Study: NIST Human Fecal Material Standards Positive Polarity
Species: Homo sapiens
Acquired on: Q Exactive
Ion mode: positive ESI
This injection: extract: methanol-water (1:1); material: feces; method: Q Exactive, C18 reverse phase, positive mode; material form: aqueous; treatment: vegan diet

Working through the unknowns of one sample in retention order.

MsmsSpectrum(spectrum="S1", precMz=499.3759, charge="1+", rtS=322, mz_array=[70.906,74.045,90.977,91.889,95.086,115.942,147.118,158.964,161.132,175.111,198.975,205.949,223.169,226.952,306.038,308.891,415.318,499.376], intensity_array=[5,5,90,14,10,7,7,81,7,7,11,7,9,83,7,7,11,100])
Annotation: Small ions: 147.118 C11H15+, 95.086 C7H11+. No confident formula. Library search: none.

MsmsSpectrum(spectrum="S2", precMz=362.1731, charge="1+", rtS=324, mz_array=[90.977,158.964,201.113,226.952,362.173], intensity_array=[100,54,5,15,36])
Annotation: Composition C21H25NNaO3+; not identified further. This ion alone may not settle the call. Much of the strong signal is not assigned to this ion.

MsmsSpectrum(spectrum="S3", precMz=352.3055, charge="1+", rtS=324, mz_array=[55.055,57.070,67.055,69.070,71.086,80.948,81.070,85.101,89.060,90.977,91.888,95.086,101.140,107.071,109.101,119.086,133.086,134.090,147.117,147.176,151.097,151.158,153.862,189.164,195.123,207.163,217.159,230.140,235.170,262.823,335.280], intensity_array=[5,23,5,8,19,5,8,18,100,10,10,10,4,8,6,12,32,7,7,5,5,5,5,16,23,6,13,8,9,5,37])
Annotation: Tentatively 2-[2-[2-(2-decoxyethoxy)ethoxy]ethoxy]ethanol, CCCCCCCCCCOCCOCCOCCOCCO or a related isomer (C18H38O5, [M+NH4]+).
Chance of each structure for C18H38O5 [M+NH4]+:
  2-[2-[2-(2-decoxyethoxy)ethoxy]ethoxy]ethanol, CCCCCCCCCCOCCOCCOCCOCCO (52%)
  2-[2-[2-[2-(8-methylnonoxy)ethoxy]ethoxy]ethoxy]ethanol, CC(C)CCCCCCCOCCOCCOCCOCCO (8%)
  none of these (40%)
Peaks:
  335.280 = C18H39O5+ (NH3 lost)
  195.123 = C8H19O5+ (C10H23N lost)
  189.164 = C14H21+ (C4H21NO5 lost)
  151.097 = C6H15O4+
  147.117 = C11H15+
  119.086 = C9H11+
  109.101 = C8H13+
  107.071 = C4H11O3+
  95.086 = C7H11+
  85.101 = C6H13+
  81.070 = C6H9+
  71.086 = C5H11+
  69.070 = C5H9+
  67.055 = C5H7+
  57.070 = C4H9+
  55.055 = C4H7+

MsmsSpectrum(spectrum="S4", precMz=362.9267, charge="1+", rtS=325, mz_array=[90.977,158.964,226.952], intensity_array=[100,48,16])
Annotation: Likely salt cluster ion: C5H5O10Na6+.

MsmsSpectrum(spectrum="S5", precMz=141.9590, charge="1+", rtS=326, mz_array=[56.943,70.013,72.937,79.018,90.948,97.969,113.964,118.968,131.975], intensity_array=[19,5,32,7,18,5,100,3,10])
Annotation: Reads as inorganic or metal-containing ion.

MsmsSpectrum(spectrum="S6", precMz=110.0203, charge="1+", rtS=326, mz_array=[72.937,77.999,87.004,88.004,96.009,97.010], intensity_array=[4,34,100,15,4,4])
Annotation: Likely magnesium adduct ion: MgC2H4N3O+. This scan alone may not settle the call.

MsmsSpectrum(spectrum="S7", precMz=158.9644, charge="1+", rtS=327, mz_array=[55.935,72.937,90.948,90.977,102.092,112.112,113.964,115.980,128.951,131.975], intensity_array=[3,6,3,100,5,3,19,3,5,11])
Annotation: Reads as inorganic or metal-containing ion.

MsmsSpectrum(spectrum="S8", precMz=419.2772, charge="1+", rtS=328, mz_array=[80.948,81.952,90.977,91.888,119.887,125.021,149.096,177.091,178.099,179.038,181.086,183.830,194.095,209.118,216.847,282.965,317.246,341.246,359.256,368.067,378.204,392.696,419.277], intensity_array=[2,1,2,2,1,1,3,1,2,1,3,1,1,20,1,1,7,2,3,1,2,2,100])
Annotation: Tentative composition C23H40NaO5+. This scan alone may not settle the call.
Peaks:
  419.277 = precursor
  359.256 = C21H36NaO3+ (C2H4O2 lost)
  341.246 = C21H34NaO2+ (C2H6O3 lost)
  317.246 = C19H34NaO2+ (C4H6O3 lost)
  209.118 = C12H17O3+
  181.086 = C10H13O3+
  177.091 = C11H13O2+
  149.096 = C10H13O+
  125.021 = C4H6NaO3+
